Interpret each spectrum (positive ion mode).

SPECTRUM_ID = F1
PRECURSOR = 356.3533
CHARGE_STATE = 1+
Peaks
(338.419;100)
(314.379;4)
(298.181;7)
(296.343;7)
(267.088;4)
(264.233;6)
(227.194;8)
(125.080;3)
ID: Composition C22H46NO2+; not identified further. A better scan would help confirm this. Much of the strong signal is not assigned to this ion. Elutes at 24.8 min.

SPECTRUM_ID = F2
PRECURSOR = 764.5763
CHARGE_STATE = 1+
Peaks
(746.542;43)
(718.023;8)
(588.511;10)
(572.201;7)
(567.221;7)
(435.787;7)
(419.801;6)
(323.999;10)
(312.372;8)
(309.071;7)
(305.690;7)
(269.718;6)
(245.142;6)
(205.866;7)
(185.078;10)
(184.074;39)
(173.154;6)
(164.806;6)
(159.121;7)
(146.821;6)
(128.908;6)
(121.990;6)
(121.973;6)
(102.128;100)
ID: Low-mass fragments fit 173.154 C10H21O2+, 102.128 C6H16N+. Elutes at 24.8 min.

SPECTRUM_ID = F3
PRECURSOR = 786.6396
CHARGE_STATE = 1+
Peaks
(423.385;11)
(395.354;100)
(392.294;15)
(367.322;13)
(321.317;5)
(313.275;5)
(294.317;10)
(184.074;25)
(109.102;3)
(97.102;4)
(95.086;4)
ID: A weak lead: PE O-40:2, C45H88NO7P, [M+H]+. Estimated probability 0.55. Elutes at 24.9 min.
Peaks:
- m/z 423.385 C27H51O3+
- m/z 395.354 C25H47O3+
- m/z 392.294 C20H43NO4P+
- m/z 367.322 C23H43O3+
- m/z 321.317 C22H41O+
- m/z 313.275 C19H37O3+
- m/z 294.317 C20H40N+
- m/z 184.074 C5H15NO4P+
- m/z 97.102 C7H13+
- m/z 95.086 C7H11+

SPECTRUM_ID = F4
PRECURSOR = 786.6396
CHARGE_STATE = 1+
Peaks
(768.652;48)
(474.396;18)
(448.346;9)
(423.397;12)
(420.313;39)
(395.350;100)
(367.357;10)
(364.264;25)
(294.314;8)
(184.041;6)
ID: Tentative composition C45H89NO7P+. A better scan would help confirm this. Elutes at 24.9 min.

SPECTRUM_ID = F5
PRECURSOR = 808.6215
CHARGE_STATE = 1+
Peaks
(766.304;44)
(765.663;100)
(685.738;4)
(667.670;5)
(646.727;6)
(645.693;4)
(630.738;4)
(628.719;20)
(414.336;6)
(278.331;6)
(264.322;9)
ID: Tentative composition C47H87NO7P+. A better scan would help confirm this. Much of the strong signal is not assigned to this ion. Elutes at 25.0 min.

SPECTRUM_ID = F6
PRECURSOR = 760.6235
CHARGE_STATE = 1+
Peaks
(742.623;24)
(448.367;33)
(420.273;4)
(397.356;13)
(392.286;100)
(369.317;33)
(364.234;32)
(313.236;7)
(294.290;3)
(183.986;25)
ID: Tentative composition C43H87NO7P+. A better scan would help confirm this. Estimated probability 0.83. Elutes at 25.0 min.
Peaks:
- m/z 369.317 C26H41O+

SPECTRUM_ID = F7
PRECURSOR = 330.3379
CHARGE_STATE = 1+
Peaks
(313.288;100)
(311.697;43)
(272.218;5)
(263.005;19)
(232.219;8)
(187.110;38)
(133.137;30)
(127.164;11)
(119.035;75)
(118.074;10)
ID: Tentative composition C20H44NO2+. Much of the strong signal is not assigned to this ion. Elutes at 25.0 min.

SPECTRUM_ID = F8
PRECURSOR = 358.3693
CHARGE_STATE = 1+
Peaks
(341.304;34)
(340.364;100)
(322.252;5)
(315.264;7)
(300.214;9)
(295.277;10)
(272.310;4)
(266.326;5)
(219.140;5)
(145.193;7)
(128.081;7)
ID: Tentative composition C22H48NO2+. Elutes at 25.0 min.

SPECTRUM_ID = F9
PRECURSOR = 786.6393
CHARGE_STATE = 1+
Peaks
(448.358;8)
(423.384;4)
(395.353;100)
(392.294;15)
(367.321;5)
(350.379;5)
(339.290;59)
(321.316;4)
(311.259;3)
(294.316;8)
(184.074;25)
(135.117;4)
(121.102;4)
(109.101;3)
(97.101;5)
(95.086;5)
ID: A weak lead: PE O-40:2, C45H88NO7P, [M+H]+. Estimated probability 0.62. Elutes at 25.0 min.
Peaks:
- m/z 448.358 C24H51NO4P+
- m/z 395.353 C25H47O3+
- m/z 392.294 C20H43NO4P+
- m/z 367.321 C23H43O3+
- m/z 350.379 C24H48N+
- m/z 339.290 C21H39O3+
- m/z 294.316 C20H40N+
- m/z 184.074 C5H15NO4P+
- m/z 135.117 C10H15+
- m/z 121.102 C9H13+
- m/z 97.101 C7H13+
- m/z 95.086 C7H11+

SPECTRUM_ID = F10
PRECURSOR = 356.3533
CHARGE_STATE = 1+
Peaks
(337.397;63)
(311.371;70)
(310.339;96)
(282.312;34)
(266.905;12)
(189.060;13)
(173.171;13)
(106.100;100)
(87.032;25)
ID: Composition C22H46NO2+; not identified further. Much of the strong signal is not assigned to this ion. Elutes at 25.1 min.

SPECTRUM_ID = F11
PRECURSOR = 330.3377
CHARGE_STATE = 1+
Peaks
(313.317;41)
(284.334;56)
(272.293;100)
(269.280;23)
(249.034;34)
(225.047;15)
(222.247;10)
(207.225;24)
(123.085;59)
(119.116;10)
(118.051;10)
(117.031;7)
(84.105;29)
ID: Tentative composition C20H44NO2+. Much of the strong signal is not assigned to this ion. Elutes at 25.2 min.

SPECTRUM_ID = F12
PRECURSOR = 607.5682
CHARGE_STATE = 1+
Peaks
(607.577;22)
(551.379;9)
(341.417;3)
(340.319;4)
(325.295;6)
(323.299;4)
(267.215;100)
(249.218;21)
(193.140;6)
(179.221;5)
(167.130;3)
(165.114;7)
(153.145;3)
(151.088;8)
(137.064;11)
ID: Composition C39H75O4+; not identified further. A better scan would help confirm this. Much of the strong signal is not assigned to this ion. Elutes at 25.2 min.

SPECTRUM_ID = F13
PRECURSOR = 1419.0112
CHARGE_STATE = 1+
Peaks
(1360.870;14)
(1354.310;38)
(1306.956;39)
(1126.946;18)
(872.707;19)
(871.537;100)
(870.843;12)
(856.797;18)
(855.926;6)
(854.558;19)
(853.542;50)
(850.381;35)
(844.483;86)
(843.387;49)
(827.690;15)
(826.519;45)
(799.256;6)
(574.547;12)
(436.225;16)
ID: Tentative composition C77H146NO17P2+. Much of the strong signal is not assigned to this ion. Elutes at 25.2 min.

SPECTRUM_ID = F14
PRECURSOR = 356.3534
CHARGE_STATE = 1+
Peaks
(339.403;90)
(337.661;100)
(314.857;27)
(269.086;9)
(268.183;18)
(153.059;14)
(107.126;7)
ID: Composition C22H46NO2+; not identified further. Much of the strong signal is not assigned to this ion. Elutes at 25.2 min.

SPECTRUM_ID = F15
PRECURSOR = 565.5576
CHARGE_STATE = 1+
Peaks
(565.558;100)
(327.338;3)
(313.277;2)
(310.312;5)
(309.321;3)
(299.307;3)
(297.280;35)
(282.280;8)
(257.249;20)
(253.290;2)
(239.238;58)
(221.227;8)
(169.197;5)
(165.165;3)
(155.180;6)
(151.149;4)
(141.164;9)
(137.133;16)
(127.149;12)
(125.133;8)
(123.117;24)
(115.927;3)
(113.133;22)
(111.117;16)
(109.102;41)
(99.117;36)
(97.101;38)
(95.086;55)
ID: Formula candidates: C37H73O3+ 0.82. Top candidate: [M+H]+ of C37H72O3. Under C37H73O3+: peaks explained: 297.280 C19H37O2+, 257.249 C16H33O2+, 239.238 C16H31O+, 221.227 C16H29+, 165.165 C12H21+, 155.180 C11H23+, 151.149 C11H19+, 141.164 C10H21+, 137.133 C10H17+, 127.149 C9H19+, 125.133 C9H17+, 123.117 C9H15+, 113.133 C8H17+, 111.117 C8H15+, 109.102 C8H13+, 99.117 C7H15+, 97.101 C7H13+, 95.086 C7H11+. Elutes at 25.2 min.

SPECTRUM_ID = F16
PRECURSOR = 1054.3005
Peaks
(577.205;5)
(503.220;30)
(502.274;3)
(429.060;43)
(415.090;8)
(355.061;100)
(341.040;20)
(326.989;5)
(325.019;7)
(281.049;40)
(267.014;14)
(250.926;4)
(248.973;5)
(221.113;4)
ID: Reads as siloxane background ion. A better scan would help confirm this. Estimated probability 0.93. Elutes at 25.3 min.

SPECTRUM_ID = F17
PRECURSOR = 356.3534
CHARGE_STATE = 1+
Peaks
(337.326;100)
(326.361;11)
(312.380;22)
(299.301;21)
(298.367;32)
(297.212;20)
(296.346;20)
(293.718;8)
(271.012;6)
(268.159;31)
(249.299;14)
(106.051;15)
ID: Composition C22H46NO2+; not identified further. Elutes at 25.4 min.

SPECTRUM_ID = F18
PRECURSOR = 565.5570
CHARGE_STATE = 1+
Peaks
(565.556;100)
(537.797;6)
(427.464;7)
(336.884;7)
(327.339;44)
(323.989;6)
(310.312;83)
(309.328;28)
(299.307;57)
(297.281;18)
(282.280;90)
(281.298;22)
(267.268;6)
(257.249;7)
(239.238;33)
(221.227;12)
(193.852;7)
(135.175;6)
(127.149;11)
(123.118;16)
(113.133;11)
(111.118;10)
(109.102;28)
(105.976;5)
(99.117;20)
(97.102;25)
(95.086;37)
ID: Low-mass fragments fit 113.133 C8H17+, 111.118 C8H15+, 109.102 C8H13+, 99.117 C7H15+, 97.102 C7H13+, 95.086 C7H11+. Elutes at 25.4 min.

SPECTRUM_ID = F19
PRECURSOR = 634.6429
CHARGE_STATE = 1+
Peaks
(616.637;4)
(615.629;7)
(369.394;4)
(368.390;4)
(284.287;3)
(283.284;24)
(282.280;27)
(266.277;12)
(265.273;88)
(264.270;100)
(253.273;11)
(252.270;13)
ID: Reads as inorganic or metal-containing ion. A better scan would help confirm this. Estimated probability 0.78. Elutes at 25.5 min.

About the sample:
Organism: Homo sapiens
Mass spectrometer: LTQ Orbitrap Velos
Study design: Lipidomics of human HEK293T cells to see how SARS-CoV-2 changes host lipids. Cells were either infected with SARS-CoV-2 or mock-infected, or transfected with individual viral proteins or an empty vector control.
Treatment: viral protein NSP11 plasmid
Material: cells
Strain: HEK293T
Time: 48 h
Title: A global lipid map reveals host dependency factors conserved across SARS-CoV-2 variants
